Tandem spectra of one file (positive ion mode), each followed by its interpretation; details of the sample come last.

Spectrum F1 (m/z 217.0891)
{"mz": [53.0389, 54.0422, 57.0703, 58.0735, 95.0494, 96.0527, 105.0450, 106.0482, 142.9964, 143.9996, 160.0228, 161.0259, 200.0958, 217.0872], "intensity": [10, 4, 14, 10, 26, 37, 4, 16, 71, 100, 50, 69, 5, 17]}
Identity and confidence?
Reads as magnesium adduct ion (MgC4H16N3O4Na+). Estimated probability 0.55. It comes off at 245 s. Collision energy 30.

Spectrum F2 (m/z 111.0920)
{"mz": [70.0653, 96.9100, 111.0919], "intensity": [21, 2, 100], "ion": ["C4H8N+ loss of C2H3N", "", "precursor"]}
Best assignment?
Composition C6H11N2+; not identified further. This scan alone may not settle the call. Estimated probability 0.97. It comes off at 246 s. Collision energy 30.

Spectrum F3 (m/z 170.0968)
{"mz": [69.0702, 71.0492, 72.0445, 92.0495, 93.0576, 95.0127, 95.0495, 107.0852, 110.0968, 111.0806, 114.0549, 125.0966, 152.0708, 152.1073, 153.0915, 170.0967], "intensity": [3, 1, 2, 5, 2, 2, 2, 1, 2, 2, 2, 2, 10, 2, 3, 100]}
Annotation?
Composition C12H12N+; not identified further. Possibly formed in the source. It comes off at 246 s. Collision energy 30.

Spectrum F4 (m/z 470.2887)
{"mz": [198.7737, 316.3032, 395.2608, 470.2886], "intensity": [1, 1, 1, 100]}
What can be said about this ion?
Composition C26H41NNaO5+; not identified further. This scan alone may not settle the call. It comes off at 246 s. Collision energy 30.

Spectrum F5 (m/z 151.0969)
{"mz": [89.0599], "intensity": [100], "ion": ["C4H9O2+ loss of C2H6O2"]}
What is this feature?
Likely formula C6H14O4 ([M+H]+, ion C6H15O4+). Estimated probability 0.77. It comes off at 247 s. Collision energy 30.
Candidates for C6H14O4 [M+H]+, with the chance of each: Triethylene glycol, OCCOCCOCCO: 41% | something else: 59%

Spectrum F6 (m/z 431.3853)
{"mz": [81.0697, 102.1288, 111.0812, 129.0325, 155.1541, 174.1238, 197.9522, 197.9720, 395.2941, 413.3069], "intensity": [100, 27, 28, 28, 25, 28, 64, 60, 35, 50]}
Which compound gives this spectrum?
Best ion formula, uncertain: C24H51N2O4+. This scan alone may not settle the call. It comes off at 247 s. Collision energy 30.

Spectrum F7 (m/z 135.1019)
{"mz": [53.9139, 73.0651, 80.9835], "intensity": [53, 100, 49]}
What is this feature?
Likely formula C6H14O3 ([M+H]+, ion C6H15O3+). It comes off at 248 s. Collision energy 30.

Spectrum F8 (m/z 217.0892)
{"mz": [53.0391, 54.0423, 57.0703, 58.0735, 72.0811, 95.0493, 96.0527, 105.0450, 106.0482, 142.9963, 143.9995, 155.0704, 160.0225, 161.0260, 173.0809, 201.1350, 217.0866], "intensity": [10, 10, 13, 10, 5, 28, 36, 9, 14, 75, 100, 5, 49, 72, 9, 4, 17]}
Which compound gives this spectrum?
Reads as magnesium adduct ion (MgC4H16N3O4Na+). Estimated probability 0.55. It comes off at 248 s. Collision energy 30.

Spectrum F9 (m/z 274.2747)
{"mz": [53.0777, 88.0760, 106.0866, 189.0553, 195.0771, 256.2636, 274.2747], "intensity": [1, 2, 3, 2, 2, 4, 100], "ion": ["", "C4H10NO+ loss of C12H26O", "C4H12NO2+ loss of C12H24", "", "", "C16H34NO+ loss of H2O", "precursor"]}
What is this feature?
[M+H]+ of C16H35NO2; a weak lead is Lauryldiethanolamine, CCCCCCCCCCCCN(CCO)CCO or something close to it. Likely class: Organonitrogen compounds. Estimated probability 0.62. It comes off at 249 s. Collision energy 30.
Candidates, with the chance of each: Lauryldiethanolamine, CCCCCCCCCCCCN(CCO)CCO as [M+H]+: 62% | Palmitic acid, CCCCCCCCCCCCCCCC(=O)O as [M+NH4]+: 6% | something else: 32%

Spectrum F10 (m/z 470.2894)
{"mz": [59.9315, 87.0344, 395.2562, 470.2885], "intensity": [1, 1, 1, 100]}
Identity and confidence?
Best ion formula, uncertain: C26H41NNaO5+. This scan alone may not settle the call. It comes off at 250 s. Collision energy 30.

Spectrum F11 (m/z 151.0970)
{"mz": [89.0600, 151.0971], "intensity": [100, 7], "ion": ["C4H9O2+ loss of C2H6O2", "precursor"]}
Annotation?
Likely formula C6H14O4 ([M+H]+, ion C6H15O4+). Estimated probability 0.77. It comes off at 250 s. Collision energy 30.
Candidates for C6H14O4 [M+H]+, with the chance of each: Triethylene glycol, OCCOCCOCCO: 41% | something else: 59%

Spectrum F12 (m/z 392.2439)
{"mz": [85.0287, 106.0580, 149.0240, 237.2165, 283.1737, 293.1535, 311.1667, 329.1747, 347.1867, 378.9734], "intensity": [45, 11, 51, 12, 11, 14, 17, 13, 100, 12], "ion": ["C4H5O2+", "", "C8H5O3+", "", "", "C20H21O2+ loss of C2H13NO3", "", "C20H25O4+ loss of C2H9NO", "C20H27O5+ loss of C2H7N", ""]}
What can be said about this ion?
Likely formula C22H30O5 ([M+NH4]+, ion C22H34NO5+). Estimated probability 0.71. It comes off at 250 s. Collision energy 30.

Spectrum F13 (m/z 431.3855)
{"mz": [81.0696, 83.0855, 95.0855, 173.1319, 175.1485, 228.1963, 304.1753, 361.3616, 413.2996], "intensity": [65, 64, 87, 70, 82, 87, 100, 77, 66], "ion": ["C6H9+", "C6H11+", "C7H11+", "C13H17+", "C13H19+", "C13H26NO2+", "", "", ""]}
Identity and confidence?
Best ion formula, uncertain: C24H51N2O4+. This scan alone may not settle the call. Estimated probability 0.77. It comes off at 251 s. Collision energy 30.

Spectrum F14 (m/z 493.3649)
{"mz": [145.1019, 200.0781, 201.1642, 309.2580, 319.2448, 337.2537, 355.2643, 373.2756, 412.2853, 430.2968, 448.3069], "intensity": [15, 6, 4, 66, 5, 20, 41, 19, 18, 25, 100], "ion": ["C11H13+", "", "C15H21+", "", "", "", "", "C24H37O3+ loss of C4H12N2O2", "C26H38NO3+ loss of C2H11NO2", "C26H40NO4+ loss of C2H9NO", "C26H42NO5+ loss of C2H7N"]}
Identity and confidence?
Likely formula C28H45NO5 ([M+NH4]+, ion C28H49N2O5+). Estimated probability 0.80. It comes off at 251 s. Collision energy 30.

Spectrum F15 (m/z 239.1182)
{"mz": [89.0599, 133.0860, 144.0812, 239.1182], "intensity": [20, 7, 100, 9], "ion": ["", "", "C10H10N+ loss of C5H5NO", "precursor"]}
Which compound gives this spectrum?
Best ion formula, uncertain: C15H15N2O+. Estimated probability 0.62. It comes off at 251 s. Collision energy 30.
Candidates for C15H14N2O [M+H]+, with the chance of each: O=c1ccccn1CCc1c[nH]c2ccccc12 (in silico): 11% | 1-[2-(1H-indol-3-yl)ethyl]pyrrole-2-carbaldehyde, O=Cc1cccn1CCc1c[nH]c2ccccc12: 5% | something else: 84%

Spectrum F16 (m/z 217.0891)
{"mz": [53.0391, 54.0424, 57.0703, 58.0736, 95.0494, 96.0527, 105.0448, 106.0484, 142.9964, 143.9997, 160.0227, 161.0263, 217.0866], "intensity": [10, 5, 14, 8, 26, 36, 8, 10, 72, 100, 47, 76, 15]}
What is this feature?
Reads as magnesium adduct ion (MgC4H16N3O4Na+). Estimated probability 0.55. It comes off at 252 s. Collision energy 30.

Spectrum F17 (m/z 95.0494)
{"mz": [67.0545, 78.9243, 95.0492], "intensity": [49, 15, 100], "ion": ["C5H7+ loss of CO", "", "precursor"]}
Identity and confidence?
[M+H]+ of C6H6O; best candidate, uncertain: Phenol, Oc1ccccc1. This scan alone may not settle the call. Estimated probability 0.64. It comes off at 252 s. Collision energy 30.
Candidates for C6H6O [M+H]+, with the chance of each: Phenol, Oc1ccccc1: 64% | bicyclo[2.2.0]hex-5-en-2-one, O=C1CC2C=CC12: 3% | something else: 33%

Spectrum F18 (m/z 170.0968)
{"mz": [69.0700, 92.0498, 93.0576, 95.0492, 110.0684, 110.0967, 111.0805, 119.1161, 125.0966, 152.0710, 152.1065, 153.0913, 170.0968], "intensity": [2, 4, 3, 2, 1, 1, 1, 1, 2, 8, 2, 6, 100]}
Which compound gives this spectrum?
Composition C12H12N+; not identified further. It comes off at 252 s. Collision energy 30.

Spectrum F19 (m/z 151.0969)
{"mz": [89.0599, 107.0708], "intensity": [100, 5], "ion": ["C4H9O2+ loss of C2H6O2", "C4H11O3+ loss of C2H4O"]}
Identity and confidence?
Likely formula C6H14O4 ([M+H]+, ion C6H15O4+). Estimated probability 0.77. It comes off at 253 s. Collision energy 30.
Candidates for C6H14O4 [M+H]+, with the chance of each: Triethylene glycol, OCCOCCOCCO: 41% | something else: 59%

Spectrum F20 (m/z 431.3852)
{"mz": [81.0700, 83.0858, 95.0857, 161.0885], "intensity": [44, 25, 100, 23], "ion": ["C6H9+", "C6H11+", "C7H11+", ""]}
What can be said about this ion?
Best ion formula, uncertain: C24H51N2O4+. This scan alone may not settle the call. Estimated probability 0.77. It comes off at 254 s. Collision energy 30.

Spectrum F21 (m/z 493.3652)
{"mz": [97.0213, 145.1022, 304.1908, 309.2584, 337.2537, 355.2627, 373.2734, 412.2849, 430.2977, 448.3071], "intensity": [4, 8, 4, 51, 19, 36, 6, 6, 29, 100], "ion": ["", "C11H13+", "C18H26NO3+ loss of C10H23NO2", "", "", "", "", "C26H38NO3+ loss of C2H11NO2", "C26H40NO4+ loss of C2H9NO", "C26H42NO5+ loss of C2H7N"]}
Best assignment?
Likely formula C28H45NO5 ([M+NH4]+, ion C28H49N2O5+). Estimated probability 0.80. It comes off at 254 s. Collision energy 30.

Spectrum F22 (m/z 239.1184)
{"mz": [89.0599, 133.0861, 144.0812, 239.1180], "intensity": [23, 11, 100, 7], "ion": ["", "", "C10H10N+ loss of C5H5NO", "precursor"]}
What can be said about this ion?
Best ion formula, uncertain: C15H15N2O+. Estimated probability 0.62. It comes off at 255 s. Collision energy 30.
Candidates for C15H14N2O [M+H]+, with the chance of each: O=c1ccccn1CCc1c[nH]c2ccccc12 (in silico): 11% | 1-[2-(1H-indol-3-yl)ethyl]pyrrole-2-carbaldehyde, O=Cc1cccn1CCc1c[nH]c2ccccc12: 5% | something else: 84%

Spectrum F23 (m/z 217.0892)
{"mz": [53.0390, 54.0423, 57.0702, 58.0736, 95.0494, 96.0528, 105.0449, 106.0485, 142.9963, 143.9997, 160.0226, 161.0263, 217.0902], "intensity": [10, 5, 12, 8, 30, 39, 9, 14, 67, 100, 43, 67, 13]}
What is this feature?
Reads as magnesium adduct ion (MgC4H16N3O4Na+). Estimated probability 0.55. It comes off at 255 s. Collision energy 30.

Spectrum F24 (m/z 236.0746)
{"mz": [65.9871, 97.1156, 141.0005, 219.0475], "intensity": [6, 6, 24, 100], "ion": ["", "", "C6H5O2S+ loss of C6H9N", "C12H11O2S+ loss of NH3"]}
What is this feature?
Best ion formula, uncertain: C12H14NO2S+. Estimated probability 0.59. It comes off at 255 s. Collision energy 30.

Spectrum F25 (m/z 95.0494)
{"mz": [55.0547, 67.0545, 95.0493], "intensity": [29, 30, 100], "ion": ["", "C5H7+ loss of CO", "precursor"]}
What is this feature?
Composition C6H7O+; not identified further. This scan alone may not settle the call. Estimated probability 0.94. It comes off at 256 s. Collision energy 30.

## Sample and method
Mass spectrometer: Thermo Q Exactive Plus Orbitrap
Study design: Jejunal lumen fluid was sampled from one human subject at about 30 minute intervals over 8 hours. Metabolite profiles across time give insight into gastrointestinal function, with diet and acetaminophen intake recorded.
Method: HILIC, positive mode
Run type: pooled QC
Sample metadata: material: Jejunum
Project: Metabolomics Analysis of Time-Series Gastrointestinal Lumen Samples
